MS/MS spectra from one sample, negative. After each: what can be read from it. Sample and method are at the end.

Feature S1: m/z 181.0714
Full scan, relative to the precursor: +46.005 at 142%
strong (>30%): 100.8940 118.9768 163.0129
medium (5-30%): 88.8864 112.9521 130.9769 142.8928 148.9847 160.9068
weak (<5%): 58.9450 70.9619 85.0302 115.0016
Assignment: Best ion formula, uncertain: C6H13O6-. This scan alone may not settle the call. Some main peaks are unassigned, so the spectrum may be mixed. Elutes at 29.4 min. Collision energy 35.

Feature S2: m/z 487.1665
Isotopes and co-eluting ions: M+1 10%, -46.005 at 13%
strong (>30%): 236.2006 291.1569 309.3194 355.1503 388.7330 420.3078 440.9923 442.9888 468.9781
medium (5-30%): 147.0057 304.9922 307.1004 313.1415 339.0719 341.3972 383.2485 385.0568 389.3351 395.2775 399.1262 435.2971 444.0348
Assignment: Best ion formula, uncertain: C18H31O15-. Some main peaks are unassigned, so the spectrum may be mixed. Elutes at 24.0 min. Collision energy 35.

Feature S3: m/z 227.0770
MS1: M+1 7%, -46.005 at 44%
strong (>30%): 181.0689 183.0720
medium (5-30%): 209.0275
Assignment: Best ion formula, uncertain: C7H15O8-. Elutes at 29.8 min. Collision energy 35.

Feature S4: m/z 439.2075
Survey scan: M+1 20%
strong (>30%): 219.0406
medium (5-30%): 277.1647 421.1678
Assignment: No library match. Candidate ion formulas, none certain: C21H31N2O8-, score 0.16. Elutes at 29.6 min. Collision energy 35.

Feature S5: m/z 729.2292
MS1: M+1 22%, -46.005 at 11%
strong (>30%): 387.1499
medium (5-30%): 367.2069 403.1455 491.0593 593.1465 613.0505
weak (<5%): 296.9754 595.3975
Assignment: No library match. Candidate ion formulas, none certain: C38H37N2O13-, score 0.33. Elutes at 16.4 min. Collision energy 35.

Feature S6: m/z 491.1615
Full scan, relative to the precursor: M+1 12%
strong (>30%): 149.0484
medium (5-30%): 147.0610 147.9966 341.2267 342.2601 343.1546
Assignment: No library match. Candidate ion formulas, none certain: C27H24FN2O6-, score 0.09. Elutes at 13.7 min. Collision energy 35.

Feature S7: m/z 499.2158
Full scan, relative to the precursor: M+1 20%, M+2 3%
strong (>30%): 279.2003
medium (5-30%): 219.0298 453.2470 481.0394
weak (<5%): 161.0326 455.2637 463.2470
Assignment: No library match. Candidate ion formulas, none certain: C22H36N4O5PS-, score 0.30. Elutes at 29.9 min. Collision energy 35.

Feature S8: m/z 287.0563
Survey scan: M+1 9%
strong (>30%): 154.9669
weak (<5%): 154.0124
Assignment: Likely inorganic or metal-containing ion. Elutes at 26.6 min. Collision energy 35.

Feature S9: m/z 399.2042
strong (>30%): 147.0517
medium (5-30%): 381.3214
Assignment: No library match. Candidate ion formulas, none certain: C21H27N4O4-, score 0.10. The spectrum may be mixed. Elutes at 12.0 min. Collision energy 35.

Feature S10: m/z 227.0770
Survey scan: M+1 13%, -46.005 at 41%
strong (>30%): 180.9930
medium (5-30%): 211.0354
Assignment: Best ion formula, uncertain: C7H15O8-. Another ion of the same compound would help confirm this. Some main peaks are unassigned, so the spectrum may be mixed. Elutes at 26.3 min. Collision energy 35.

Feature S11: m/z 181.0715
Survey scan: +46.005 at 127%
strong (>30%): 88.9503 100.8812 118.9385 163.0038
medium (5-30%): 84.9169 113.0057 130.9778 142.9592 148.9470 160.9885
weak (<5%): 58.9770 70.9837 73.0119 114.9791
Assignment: Best ion formula, uncertain: C6H13O6-. This scan alone may not settle the call. Some main peaks are unassigned, so the spectrum may be mixed. Elutes at 31.3 min. Collision energy 35.

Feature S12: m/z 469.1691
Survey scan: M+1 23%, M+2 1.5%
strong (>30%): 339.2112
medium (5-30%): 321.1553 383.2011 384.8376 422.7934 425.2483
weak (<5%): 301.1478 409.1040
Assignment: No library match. Candidate ion formulas, none certain: C24H26FN4O3S-, score 0.22. Elutes at 18.4 min. Collision energy 35.

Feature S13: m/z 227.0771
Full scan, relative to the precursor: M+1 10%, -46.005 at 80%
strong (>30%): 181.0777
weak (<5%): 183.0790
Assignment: Best ion formula, uncertain: C7H15O8-. This scan alone may not settle the call. Some main peaks are unassigned, so the spectrum may be mixed. Elutes at 30.3 min. Collision energy 35.

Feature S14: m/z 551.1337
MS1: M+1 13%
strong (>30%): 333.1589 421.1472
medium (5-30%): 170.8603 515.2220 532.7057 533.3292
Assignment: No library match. Candidate ion formulas, none certain: C24H27N2O11S-, score 0.11. Elutes at 26.4 min. Collision energy 35.

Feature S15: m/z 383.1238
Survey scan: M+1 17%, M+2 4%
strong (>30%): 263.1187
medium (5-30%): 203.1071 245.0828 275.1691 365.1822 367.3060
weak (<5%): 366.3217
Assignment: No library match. Candidate ion formulas, none certain: C20H19N2O6-, score 0.26. Elutes at 25.5 min. Collision energy 35.

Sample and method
Listed for the study as a whole: Petroselinum crispum, blank sample
Acquired on: LTQ-FT (Thermo Fisher Scientific)
Run details: cultivar: Paramount; tissue: root; treatment: cultivation shelf grown, 15N labeled; organism: Petroselinum crispum
Project: LC-MS analysis of parsley
Accession: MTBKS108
